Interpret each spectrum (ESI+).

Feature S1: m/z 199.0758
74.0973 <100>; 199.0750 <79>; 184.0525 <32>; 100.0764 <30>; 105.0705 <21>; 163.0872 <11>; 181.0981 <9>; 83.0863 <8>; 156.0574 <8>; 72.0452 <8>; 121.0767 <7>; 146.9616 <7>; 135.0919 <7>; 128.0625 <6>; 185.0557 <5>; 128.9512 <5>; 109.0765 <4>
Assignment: Low-mass fragments fit 121.0767 C7H9N2+, 105.0705 C8H9+, 74.0973 C4H12N+. Observed at 784 s.

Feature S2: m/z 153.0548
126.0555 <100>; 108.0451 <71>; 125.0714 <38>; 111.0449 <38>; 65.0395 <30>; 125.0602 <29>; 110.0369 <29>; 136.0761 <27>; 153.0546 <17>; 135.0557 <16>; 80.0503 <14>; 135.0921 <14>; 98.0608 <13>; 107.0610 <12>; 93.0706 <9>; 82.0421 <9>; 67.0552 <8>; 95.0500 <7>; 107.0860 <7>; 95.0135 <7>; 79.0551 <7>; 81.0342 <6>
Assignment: Ion C8H9O3+, likely [M+H]+ of C8H8O3; structure open. Some main peaks are unassigned, so the spectrum may be mixed. Observed at 784 s.

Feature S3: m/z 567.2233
167.0711 <100> C9H11O3+; 339.1248 <72> C20H19O5+; 153.0551 <60> C8H9O3+; 107.0497 <48> C7H7O+; 137.0598 <34> C8H9O2+; 175.0758 <25> C11H11O2+; 351.1222 <22>; 187.0754 <21> C12H11O2+; 341.1392 <14> C20H21O5+; 161.0602 <12> C10H9O2+; 309.1132 <11> C19H17O4+; 147.0442 <11> C9H7O2+; 340.1284 <11>; 307.0981 <10> C19H15O4+; 111.0443 <10> C6H7O2+; 125.0598 <9> C7H9O2+; 207.0663 <9> C11H11O4+; 123.0443 <9> C7H7O2+; 353.1402 <8> C21H21O5+; 219.0814 <8> C16H11O+; 105.0705 <8> C8H9+; 177.0544 <7>
Assignment: Best ion formula, uncertain: C31H35O10+. Observed at 784 s.

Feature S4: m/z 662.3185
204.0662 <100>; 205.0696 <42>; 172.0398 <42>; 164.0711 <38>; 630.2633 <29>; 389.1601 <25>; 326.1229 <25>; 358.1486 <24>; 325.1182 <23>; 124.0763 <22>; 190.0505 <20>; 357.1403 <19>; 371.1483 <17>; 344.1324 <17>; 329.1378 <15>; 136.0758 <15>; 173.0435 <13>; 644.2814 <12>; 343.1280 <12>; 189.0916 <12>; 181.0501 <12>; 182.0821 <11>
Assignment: Low-mass fragments fit 124.0763 C7H10NO+. Observed at 784 s.

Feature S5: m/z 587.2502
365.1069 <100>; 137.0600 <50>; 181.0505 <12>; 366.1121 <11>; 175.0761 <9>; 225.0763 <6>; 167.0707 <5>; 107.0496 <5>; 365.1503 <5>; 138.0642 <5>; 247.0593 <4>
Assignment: Best ion formula, uncertain: C31H39O11+. This ion alone may not settle the call. Observed at 785 s.

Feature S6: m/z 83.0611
83.0612 <100> C4H7N2+ precursor; 56.0504 <17> C3H6N+ loss of HCN; 55.0552 <15>; 67.0552 <1>; 54.0568 <1>
Assignment: Best ion formula, uncertain: C4H7N2+. Observed at 785 s.
Possible structures for C4H6N2 [M+H]+ (probability): 0.09 Fomepizole, Cc1cn[nH]c1; 0.07 4-methylimidazole, Cc1cnc[nH]1; 0.05 1-Methylimidazole, Cn1ccnc1; 0.04 2-Methylimidazole, Cc1ncc[nH]1; 0.75 not listed

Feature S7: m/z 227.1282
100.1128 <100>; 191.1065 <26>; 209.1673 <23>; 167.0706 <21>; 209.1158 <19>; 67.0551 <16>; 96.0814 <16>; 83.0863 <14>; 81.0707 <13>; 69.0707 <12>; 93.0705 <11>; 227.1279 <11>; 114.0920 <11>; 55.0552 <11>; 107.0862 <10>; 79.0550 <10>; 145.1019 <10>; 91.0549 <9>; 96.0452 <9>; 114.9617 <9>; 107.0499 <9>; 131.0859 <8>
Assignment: Ion C12H19O4+, likely [M+H]+ of C12H18O4; structure open. Observed at 786 s.

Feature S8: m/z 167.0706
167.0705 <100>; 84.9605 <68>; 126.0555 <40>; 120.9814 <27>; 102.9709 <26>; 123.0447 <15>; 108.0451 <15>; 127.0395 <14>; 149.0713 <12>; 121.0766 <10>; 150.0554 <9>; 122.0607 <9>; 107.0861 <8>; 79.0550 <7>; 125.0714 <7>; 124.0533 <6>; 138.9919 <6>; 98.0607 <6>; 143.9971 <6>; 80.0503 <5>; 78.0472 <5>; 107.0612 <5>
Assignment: Best ion formula, uncertain: C9H11O3+. Some main peaks are unassigned, so the spectrum may be mixed. Observed at 786 s.

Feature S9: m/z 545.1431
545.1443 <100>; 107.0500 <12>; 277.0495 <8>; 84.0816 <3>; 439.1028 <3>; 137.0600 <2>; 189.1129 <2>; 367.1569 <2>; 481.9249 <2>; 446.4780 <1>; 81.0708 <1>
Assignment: Low-mass fragments fit 107.0500 C7H7O+, 84.0816 C5H10N+, 81.0708 C6H9+. Possible markers: 84.0816 (lysine or pipecolate immonium). Observed at 787 s.

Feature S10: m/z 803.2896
803.2897 <100> C41H48NaO15+ precursor; 175.0374 <17> C8H8NaO3+; 399.1418 <10>; 385.1266 <9>; 410.1354 <7> C21H23NaO7+•; 219.0638 <5> C10H12NaO4+; 423.1431 <2> C22H24NaO7+; 719.3066 <2> C38H48NaO12+ loss of C3O3; 205.0488 <2> C9H10NaO4+; 188.0460 <2> C9H9NaO3+•; 392.1234 <2>; 411.1404 <2>; 747.1808 <2>; 662.1521 <1>; 239.1660 <1> C14H23O3+; 174.0697 <1>; 59.9589 <1>
Assignment: Ion C41H48NaO15+, likely [M+Na]+ of C41H48O15; structure open. Observed at 788 s.
Possible structures for C41H48O15 [M+Na]+ (probability): 0.21 COc1cc(C(O)C(CO)Oc2ccc(C(O)C(CO)Oc3c(OC)cc(C4Oc5c(OC)cc(C=CCO)cc5C4CO)cc3OC)cc2OC)ccc1O (in silico); 0.79 not listed

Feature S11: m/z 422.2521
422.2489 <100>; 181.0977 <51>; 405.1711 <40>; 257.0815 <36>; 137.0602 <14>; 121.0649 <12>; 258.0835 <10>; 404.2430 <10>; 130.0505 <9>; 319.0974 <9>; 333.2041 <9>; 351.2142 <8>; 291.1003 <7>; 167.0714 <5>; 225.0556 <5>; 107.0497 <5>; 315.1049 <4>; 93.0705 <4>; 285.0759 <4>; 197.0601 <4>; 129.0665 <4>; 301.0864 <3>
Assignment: Mass differences fit H2O to 404.2430. Low-mass fragments fit 167.0714 C9H11O3+, 130.0505 C5H8NO3+, 129.0665 C5H9N2O2+, 107.0497 C7H7O+, 93.0705 C7H9+. Observed at 788 s.

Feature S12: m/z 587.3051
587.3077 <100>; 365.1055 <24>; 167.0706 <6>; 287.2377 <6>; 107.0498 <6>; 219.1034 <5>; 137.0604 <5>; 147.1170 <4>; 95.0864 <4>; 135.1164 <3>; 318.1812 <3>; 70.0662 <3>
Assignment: Low-mass fragments fit 137.0604 C8H9O2+, 107.0498 C7H7O+, 95.0864 C7H11+. Observed at 788 s.

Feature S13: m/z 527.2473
527.2483 <100> C24H40NaO11+ precursor; 107.0498 <96> C7H7O+; 235.1699 <24> C15H23O2+; 289.0543 <11> C9H14NaO9+; 483.2579 <10> C23H40NaO9+ loss of CO2; 331.1912 <8>; 257.1901 <7>; 483.2282 <7>; 441.2465 <6>; 484.2581 <6>; 245.0638 <5> C8H14NaO7+; 279.1936 <5>; 349.2027 <4> C20H29O5+; 509.2393 <4> C24H38NaO10+ loss of H2O; 465.2480 <4> C23H38NaO8+ loss of CH2O3
Assignment: Ion C24H40NaO11+, likely [M+Na]+ of C24H40O11; structure open. This scan alone may not settle the call. Observed at 789 s.

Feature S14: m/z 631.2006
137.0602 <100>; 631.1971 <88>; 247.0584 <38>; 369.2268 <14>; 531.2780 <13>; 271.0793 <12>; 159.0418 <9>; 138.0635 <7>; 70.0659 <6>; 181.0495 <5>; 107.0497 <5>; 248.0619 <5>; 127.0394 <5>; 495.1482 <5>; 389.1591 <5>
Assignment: Low-mass fragments fit 107.0497 C7H7O+, 70.0659 C4H8N+. Observed at 789 s.

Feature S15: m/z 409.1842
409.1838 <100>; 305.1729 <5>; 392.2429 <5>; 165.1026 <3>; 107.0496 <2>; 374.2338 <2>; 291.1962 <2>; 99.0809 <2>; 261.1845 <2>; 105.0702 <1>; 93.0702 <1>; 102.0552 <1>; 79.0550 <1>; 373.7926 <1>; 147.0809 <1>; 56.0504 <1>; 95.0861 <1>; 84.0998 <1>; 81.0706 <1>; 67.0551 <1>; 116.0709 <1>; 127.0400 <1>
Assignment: Best ion formula, uncertain: C19H30NaO8+. This scan alone may not settle the call. Observed at 789 s.

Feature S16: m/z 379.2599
379.2599 <100> C21H35N2O4+ precursor; 290.2121 <74> C18H28NO2+ loss of C3H7NO2; 308.2228 <24> C18H30NO3+ loss of C3H5NO; 291.2161 <20>; 262.2169 <8>; 179.1310 <6>; 289.2279 <6>; 106.0506 <5> C3H8NO3+; 309.2266 <5>; 69.0344 <5> C4H5O+; 122.0604 <3> C7H8NO+; 60.0454 <3> C2H6NO+
Assignment: Ion C21H35N2O4+, likely [M+H]+ of C21H34N2O4; structure open. Observed at 790 s.

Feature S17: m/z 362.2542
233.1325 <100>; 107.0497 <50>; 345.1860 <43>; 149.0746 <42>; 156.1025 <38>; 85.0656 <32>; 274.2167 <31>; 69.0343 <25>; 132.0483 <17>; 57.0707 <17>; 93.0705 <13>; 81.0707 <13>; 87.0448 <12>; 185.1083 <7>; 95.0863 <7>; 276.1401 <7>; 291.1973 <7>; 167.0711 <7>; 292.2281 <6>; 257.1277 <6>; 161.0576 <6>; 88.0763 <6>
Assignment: The ion is C18H36NO6+. This scan alone may not settle the call. Observed at 790 s.

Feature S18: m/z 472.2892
472.2899 <100> C22H43NNaO8+ precursor; 410.2894 <22> C21H41NNaO5+ loss of CH2O3; 353.2310 <9> C18H34NaO5+; 177.0553 <8> C10H9O3+; 371.2427 <8> C18H36NaO6+; 411.2927 <6>; 454.2797 <4> C22H41NNaO7+ loss of H2O; 145.0286 <4> C9H5O2+; 428.2640 <3> C20H39NNaO7+ loss of C2H4O; 455.2812 <3>; 354.2362 <2>; 151.0395 <1> C8H7O3+; 142.0481 <1> C4H9NNaO3+; 178.0589 <1>; 372.2455 <1>; 341.1016 <1>
Assignment: Ion C22H43NNaO8+, likely [M+Na]+ of C22H43NO8; structure open. Observed at 790 s.

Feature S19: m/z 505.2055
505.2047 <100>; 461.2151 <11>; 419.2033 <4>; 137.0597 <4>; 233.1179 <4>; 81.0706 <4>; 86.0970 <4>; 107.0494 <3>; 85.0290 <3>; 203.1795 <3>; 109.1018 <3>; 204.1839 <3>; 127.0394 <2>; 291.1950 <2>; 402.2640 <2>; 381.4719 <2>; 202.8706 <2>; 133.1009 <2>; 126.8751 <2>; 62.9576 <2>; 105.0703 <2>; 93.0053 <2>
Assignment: Low-mass fragments fit 127.0394 C6H7O3+, 109.1018 C8H13+, 107.0494 C7H7O+, 105.0703 C8H9+, 86.0970 C5H12N+, 85.0290 C4H5O2+, 81.0706 C6H9+. Possible markers: 86.0970 (leucine or isoleucine immonium). Observed at 790 s.

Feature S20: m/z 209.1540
109.0655 <100> C7H9O+; 149.0604 <70>; 121.0654 <61> C8H9O+ loss of C5H12O; 151.1123 <51> C10H15O+ loss of C3H6O; 177.0554 <50>; 191.1436 <49> C13H19O+ loss of H2O; 191.1068 <46>; 209.1528 <41> C13H21O2+ precursor; 149.0967 <39> C10H13O+ loss of C3H8O; 106.0421 <38> C7H6O+•; 107.0863 <37> C8H11+; 91.0550 <32> C7H7+; 121.1018 <30> C9H13+ loss of C4H8O2; 135.0809 <29> C9H11O+ loss of C4H10O; 93.0707 <27> C7H9+; 125.0603 <27> C7H9O2+ loss of C6H12; 163.1124 <27> C11H15O+ loss of C2H6O; 95.0862 <27> C7H11+; 181.0862 <24>; 81.0707 <23> C6H9+; 123.0813 <22> C8H11O+ loss of C5H10O; 95.0498 <20> C6H7O+
Assignment: Ion C13H21O2+, likely [M+H]+ of C13H20O2; structure open. Observed at 791 s.

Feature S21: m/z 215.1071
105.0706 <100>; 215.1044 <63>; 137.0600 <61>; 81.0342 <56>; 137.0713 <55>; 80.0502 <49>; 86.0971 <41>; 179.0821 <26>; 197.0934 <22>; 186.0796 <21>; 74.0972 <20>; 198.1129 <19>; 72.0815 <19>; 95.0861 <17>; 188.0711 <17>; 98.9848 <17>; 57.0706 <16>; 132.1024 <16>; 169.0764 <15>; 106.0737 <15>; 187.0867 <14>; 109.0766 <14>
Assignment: Mass differences fit C6H6 to 137.0600. Low-mass fragments fit 109.0766 C6H9N2+, 105.0706 C8H9+, 95.0861 C7H11+, 86.0971 C5H12N+, 81.0342 C5H5O+, 80.0502 C5H6N+, 74.0972 C4H12N+, 72.0815 C4H10N+, 57.0706 C4H9+. Possible markers: 86.0971 (leucine or isoleucine immonium). Observed at 793 s.

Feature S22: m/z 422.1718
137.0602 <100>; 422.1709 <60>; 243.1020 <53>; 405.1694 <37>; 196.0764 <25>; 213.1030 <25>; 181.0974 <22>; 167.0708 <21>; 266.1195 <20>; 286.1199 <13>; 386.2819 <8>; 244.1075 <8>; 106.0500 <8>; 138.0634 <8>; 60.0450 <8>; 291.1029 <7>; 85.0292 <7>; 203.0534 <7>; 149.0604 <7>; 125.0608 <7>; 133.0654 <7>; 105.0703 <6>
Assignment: Ranked ion formulas (unconfirmed): C23H24N3O5+ (score 0.81, explains 80%). If right, neutral C23H23N3O5, [M+H]+. If C23H24N3O5+: fragments: 291.1029 C19H15O3+, 286.1199 C15H16N3O3+, 266.1195 C17H16NO2+, 213.1030 C13H13N2O+, 196.0764 C13H10NO+, 181.0974 C9H13N2O2+, 167.0708 C9H11O3+, 149.0604 C9H9O2+, 137.0602 C8H9O2+, 133.0654 C9H9O+, 125.0608 C7H9O2+, 106.0500 C3H8NO3+, 105.0703 C8H9+, 85.0292 C4H5O2+, 60.0450 C2H6NO+. Observed at 793 s.

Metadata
Source: Cyrtopodium glutiniferum
Mass spectrometer: Q Exactive Plus
Preparation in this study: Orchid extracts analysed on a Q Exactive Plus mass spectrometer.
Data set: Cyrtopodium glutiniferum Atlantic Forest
